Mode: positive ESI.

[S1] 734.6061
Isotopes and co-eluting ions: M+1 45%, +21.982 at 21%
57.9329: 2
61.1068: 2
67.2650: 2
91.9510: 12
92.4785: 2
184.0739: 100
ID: C41H85NO7P+; most likely C41H84NO7P as [M+H]+. No structure assigned. Likely class: Glycerophospholipids. Retention 792 s. Energy setting: 27.5.
Peak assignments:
- 184.0739: C5H15NO4P+

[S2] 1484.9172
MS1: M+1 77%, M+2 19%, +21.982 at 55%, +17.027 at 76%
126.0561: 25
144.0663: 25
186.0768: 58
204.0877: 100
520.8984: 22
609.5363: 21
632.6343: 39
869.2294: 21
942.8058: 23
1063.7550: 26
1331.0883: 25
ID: C73H134N3O27+; most likely C73H133N3O27 as [M+H]+. No structure assigned. Retention 799 s. Energy setting: 27.5.
Chance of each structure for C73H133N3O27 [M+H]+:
- CCCCCCCCCCCCCC=CC(O)C(COC1OC(CO)C(OC2OC(CO)C(OC3OC(CO)C(O)C(O)C3NC(C)=O)C(OC3(C(=O)O)CC(O)C(NC(=O)CO)C(C(O)C(O)CO)O3)C2O)C(O)C1O)NC(=O)CCCCCCCCCCCCCCCCCCCCCCC: 17%
- GM2 t18:0/24:1, CCCCCCCCC=CCCCCCCCCCCCCCC(=O)NC(COC1OC(CO)C(OC2OC(CO)C(OC3OC(CO)C(O)C(O)C3NC(C)=O)C(OC3(C(=O)O)CC(O)C(NC(C)=O)C(C(O)C(O)CO)O3)C2O)C(O)C1O)C(O)C(O)CCCCCCCCCCCCCC: 10%
- other: 73%
Peak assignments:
- 126.0561: C6H8NO2+
- 144.0663: C6H10NO3+
- 186.0768: C8H12NO4+
- 204.0877: C8H14NO5+

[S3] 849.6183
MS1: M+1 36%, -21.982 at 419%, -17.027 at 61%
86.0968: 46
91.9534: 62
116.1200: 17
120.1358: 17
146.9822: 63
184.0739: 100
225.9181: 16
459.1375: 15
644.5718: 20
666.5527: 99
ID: Ion formula probably C48H86N2O8P+. This ion alone may not settle the call. Retention 821 s. Energy setting: 27.5.
Peak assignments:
- 86.0968: C5H12N+
- 184.0739: C5H15NO4P+

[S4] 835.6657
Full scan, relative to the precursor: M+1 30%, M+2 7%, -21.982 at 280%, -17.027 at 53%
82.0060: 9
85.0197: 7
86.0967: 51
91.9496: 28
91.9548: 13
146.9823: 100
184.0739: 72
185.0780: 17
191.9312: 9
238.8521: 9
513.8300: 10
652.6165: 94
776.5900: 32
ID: C47H93N2NaO6P+; most likely C47H93N2O6P as [M+Na]+. No structure assigned. Likely class: Sphingolipids. This scan alone may not settle the call. Retention 834 s. Energy setting: 27.5.
Peak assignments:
- 86.0967: C5H12N+
- 146.9823: C2H5NaO4P+
- 776.5900: C44H84NNaO6P+

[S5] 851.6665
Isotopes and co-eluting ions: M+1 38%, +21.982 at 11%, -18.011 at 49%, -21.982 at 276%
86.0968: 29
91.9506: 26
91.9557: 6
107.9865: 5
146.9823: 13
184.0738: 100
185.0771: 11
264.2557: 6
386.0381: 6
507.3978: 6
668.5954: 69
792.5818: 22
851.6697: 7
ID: Ion formula probably C47H93N2NaO7P+. Retention 840 s. Energy setting: 27.5.
Peak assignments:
- 86.0968: C5H12N+
- 146.9823: C2H5NaO4P+
- 851.6697: C47H93N2NaO7P+ (precursor)

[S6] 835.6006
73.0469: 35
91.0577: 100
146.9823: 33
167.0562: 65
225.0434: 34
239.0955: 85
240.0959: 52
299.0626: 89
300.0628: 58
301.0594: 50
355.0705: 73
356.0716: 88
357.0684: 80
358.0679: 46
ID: Ion formula probably C48H85NO8P+. The selected precursor is its M+1 isotope peak. The spectrum may be mixed. Retention 856 s. Energy setting: 27.5.

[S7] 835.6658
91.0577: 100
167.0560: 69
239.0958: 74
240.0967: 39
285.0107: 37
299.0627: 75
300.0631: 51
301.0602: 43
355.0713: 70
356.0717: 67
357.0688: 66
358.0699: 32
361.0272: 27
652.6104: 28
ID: Composition C47H93N2NaO6P+; not identified further. This ion alone may not settle the call. The spectrum may be mixed. Retention 858 s. Energy setting: 27.5.

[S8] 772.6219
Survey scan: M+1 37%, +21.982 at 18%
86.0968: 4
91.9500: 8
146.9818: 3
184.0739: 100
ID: C44H87NO7P+; most likely C44H86NO7P as [M+H]+. No structure assigned. Likely class: Glycerophospholipids. Retention 860 s. Energy setting: 27.5.
Peak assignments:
- 86.0968: C5H12N+
- 184.0739: C5H15NO4P+

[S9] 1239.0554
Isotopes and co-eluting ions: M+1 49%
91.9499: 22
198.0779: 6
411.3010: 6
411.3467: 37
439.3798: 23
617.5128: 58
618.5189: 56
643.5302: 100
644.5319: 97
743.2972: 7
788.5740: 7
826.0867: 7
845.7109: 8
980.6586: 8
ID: Ion formula probably C74H144NO12+. This ion alone may not settle the call. Much of the strong signal is not assigned to this ion. Retention 879 s. Energy setting: 27.5.

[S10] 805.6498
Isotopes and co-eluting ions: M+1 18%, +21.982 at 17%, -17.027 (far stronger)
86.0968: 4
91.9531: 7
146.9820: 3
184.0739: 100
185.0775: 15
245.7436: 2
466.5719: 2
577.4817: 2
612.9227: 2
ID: Ion formula probably C44H90N2O8P+. This ion alone may not settle the call. Retention 884 s. Energy setting: 27.5.
Peak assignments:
- 86.0968: C5H12N+
- 184.0739: C5H15NO4P+

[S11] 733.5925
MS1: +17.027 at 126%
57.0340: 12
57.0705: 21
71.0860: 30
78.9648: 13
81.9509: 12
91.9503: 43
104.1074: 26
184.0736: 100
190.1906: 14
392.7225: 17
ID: Ion formula probably C41H83NO7P+. Likely class: Glycerophospholipids. The selected precursor is its M+1 isotope peak. Retention 888 s. Energy setting: 27.5.

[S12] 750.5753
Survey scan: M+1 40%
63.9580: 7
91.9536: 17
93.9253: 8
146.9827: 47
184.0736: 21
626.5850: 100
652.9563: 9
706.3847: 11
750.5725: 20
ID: Formula candidates: C42H82NNaO6P+, score 0.15. Retention 908 s. Energy setting: 27.5.

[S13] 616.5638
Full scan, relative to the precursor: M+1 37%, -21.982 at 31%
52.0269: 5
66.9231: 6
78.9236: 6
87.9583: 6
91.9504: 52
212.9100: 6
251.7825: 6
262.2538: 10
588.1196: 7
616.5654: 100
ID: Likely inorganic or metal-containing ion. Retention 911 s. Energy setting: 27.5.

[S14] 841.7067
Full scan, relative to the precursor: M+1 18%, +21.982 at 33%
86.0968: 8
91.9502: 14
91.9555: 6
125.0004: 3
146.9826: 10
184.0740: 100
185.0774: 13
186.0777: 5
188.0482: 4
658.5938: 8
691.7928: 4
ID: Probably SM 44:3;O2, C49H95N2O6P, as [M+H]+. The selected precursor is its M+2 isotope peak. Retention 917 s. Energy setting: 27.5.

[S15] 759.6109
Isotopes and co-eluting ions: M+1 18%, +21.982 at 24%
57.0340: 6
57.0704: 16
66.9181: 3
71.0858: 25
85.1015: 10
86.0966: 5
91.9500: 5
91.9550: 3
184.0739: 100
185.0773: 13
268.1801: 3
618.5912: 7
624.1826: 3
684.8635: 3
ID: By mass alone: 86.0966 C5H12N+, 85.1015 C6H13+, 71.0858 C5H11+, 57.0704 C4H9+, 57.0340 C3H5O+. Retention 925 s. Energy setting: 27.5.

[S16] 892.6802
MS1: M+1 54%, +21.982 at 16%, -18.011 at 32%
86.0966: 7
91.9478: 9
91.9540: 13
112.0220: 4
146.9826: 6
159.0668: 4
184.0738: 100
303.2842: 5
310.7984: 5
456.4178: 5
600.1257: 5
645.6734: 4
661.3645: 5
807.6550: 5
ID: Probably PC 44:5, C52H94NO8P, as [M+H]+. Retention 931 s. Energy setting: 27.5.
Peak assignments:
- 86.0966: C5H12N+
- 159.0668: C7H11O4+
- 184.0738: C5H15NO4P+

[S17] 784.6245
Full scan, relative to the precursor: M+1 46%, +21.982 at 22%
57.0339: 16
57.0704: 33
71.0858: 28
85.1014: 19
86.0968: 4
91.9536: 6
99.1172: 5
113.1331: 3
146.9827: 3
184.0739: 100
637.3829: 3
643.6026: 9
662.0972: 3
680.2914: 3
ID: By mass alone: 85.1014 C6H13+, 71.0858 C5H11+, 57.0704 C4H9+, 57.0339 C3H5O+. Retention 946 s. Energy setting: 27.5.

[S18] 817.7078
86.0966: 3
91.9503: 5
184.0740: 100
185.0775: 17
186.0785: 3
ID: C47H98N2O6P+; most likely C47H97N2O6P as [M+H]+. No structure assigned. Likely class: Sphingolipids. The spectrum may be mixed. Retention 947 s. Energy setting: 27.5.
Peak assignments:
- 184.0740: C5H15NO4P+

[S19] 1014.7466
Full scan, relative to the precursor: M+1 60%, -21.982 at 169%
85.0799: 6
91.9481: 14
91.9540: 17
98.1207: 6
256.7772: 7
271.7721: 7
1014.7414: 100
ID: Ion formula probably C54H105NNaO14+. This ion alone may not settle the call. Retention 947 s. Energy setting: 27.5.

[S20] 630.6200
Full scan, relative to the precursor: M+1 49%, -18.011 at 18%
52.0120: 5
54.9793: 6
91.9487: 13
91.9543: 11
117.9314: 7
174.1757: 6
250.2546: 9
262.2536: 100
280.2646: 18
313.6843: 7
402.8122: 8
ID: Tentatively the lipid Cer 42:2;O2 (C42H81NO3, [M+H-H2O]+). This scan alone may not settle the call. Retention 947 s. Energy setting: 27.5.
Peak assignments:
- 250.2546: C17H32N+
- 262.2536: C18H32N+
- 280.2646: C18H34NO+

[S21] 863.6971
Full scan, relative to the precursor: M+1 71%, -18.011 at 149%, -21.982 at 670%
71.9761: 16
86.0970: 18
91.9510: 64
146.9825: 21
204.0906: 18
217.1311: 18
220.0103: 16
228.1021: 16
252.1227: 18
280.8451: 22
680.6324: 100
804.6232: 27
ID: Tentatively the lipid SM 44:2;O2 (C49H97N2O6P, [M+Na]+). This ion alone may not settle the call. Retention 992 s. Energy setting: 27.5.
Peak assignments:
- 86.0970: C5H12N+
- 146.9825: C2H5NaO4P+
- 217.1311: C11H18N2NaO+
- 804.6232: C46H88NNaO6P+

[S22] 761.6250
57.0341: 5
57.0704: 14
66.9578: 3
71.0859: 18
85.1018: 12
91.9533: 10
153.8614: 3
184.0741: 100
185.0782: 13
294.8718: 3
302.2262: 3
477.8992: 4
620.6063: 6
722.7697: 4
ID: Composition C43H87NO7P+; not identified further. Likely class: Glycerophospholipids. The selected precursor is its M+1 isotope peak. The spectrum may be mixed. Retention 999 s. Energy setting: 27.5.

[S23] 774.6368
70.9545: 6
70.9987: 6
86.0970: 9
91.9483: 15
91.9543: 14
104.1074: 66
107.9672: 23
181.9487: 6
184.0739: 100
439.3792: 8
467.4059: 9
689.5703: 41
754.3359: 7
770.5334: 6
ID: Probably PC O-36:1, C44H88NO7P, as [M+H]+. The spectrum may be mixed. Retention 1054 s. Energy setting: 27.5.
Peak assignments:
- 86.0970: C5H12N+
- 104.1074: C5H14NO+
- 184.0739: C5H15NO4P+
- 439.3792: C27H51O4+
- 689.5703: C43H78O4P+

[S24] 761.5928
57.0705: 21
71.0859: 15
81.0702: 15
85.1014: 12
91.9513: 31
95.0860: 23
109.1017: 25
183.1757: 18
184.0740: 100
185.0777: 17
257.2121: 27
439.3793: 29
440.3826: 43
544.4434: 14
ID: Probably PC 34:1, C42H82NO8P, as [M+H]+. The selected precursor is its M+1 isotope peak. The spectrum may be mixed. Retention 1054 s. Energy setting: 27.5.

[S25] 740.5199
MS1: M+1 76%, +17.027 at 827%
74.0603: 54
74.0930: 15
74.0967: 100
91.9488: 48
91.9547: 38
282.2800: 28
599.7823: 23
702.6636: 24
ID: By mass alone: 74.0967 C4H12N+, 74.0603 C3H8NO+. Retention 1059 s. Energy setting: 27.5.

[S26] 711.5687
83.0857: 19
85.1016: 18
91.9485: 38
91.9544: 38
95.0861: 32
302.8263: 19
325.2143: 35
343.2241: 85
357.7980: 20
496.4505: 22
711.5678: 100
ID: By mass alone: 95.0861 C7H11+, 85.1016 C6H13+, 83.0857 C6H11+. The spectrum may be mixed. Retention 1079 s. Energy setting: 27.5.

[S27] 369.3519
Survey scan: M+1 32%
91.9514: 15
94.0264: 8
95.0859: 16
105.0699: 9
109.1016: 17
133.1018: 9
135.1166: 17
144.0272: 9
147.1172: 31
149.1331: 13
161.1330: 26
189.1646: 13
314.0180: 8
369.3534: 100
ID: Ion formula probably C27H45+. Retention 1082 s. Energy setting: 27.5.
Peak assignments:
- 95.0859: C7H11+
- 105.0699: C8H9+
- 109.1016: C8H13+
- 133.1018: C10H13+
- 135.1166: C10H15+
- 147.1172: C11H15+
- 149.1331: C11H17+
- 161.1330: C12H17+
- 189.1646: C14H21+
- 369.3534: C27H45+ (precursor)

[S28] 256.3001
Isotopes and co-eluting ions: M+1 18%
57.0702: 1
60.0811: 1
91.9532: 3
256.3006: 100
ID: Composition C17H38N+; not identified further. Retention 1088 s. Energy setting: 27.5.

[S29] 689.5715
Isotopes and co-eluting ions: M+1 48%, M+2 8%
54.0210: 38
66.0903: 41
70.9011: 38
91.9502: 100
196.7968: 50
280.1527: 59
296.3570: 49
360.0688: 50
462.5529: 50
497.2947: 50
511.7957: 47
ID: Composition C41H78NaO6+; not identified further. This scan alone may not settle the call. Much of the strong signal is not assigned to this ion. Retention 1095 s. Energy setting: 27.5.

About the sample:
Species: Mus musculus
Acquired on: Thermo Q Exactive Orbitrap
Sample: medium: linoleic acid-enriched diet; treatment: dimethyl fumarate; material: blood plasma; diet: LA; chromatography: Reversed phase; Thermo Acclaim C30 (150 x 2.1mm,3um); sample source: Plasma
Study: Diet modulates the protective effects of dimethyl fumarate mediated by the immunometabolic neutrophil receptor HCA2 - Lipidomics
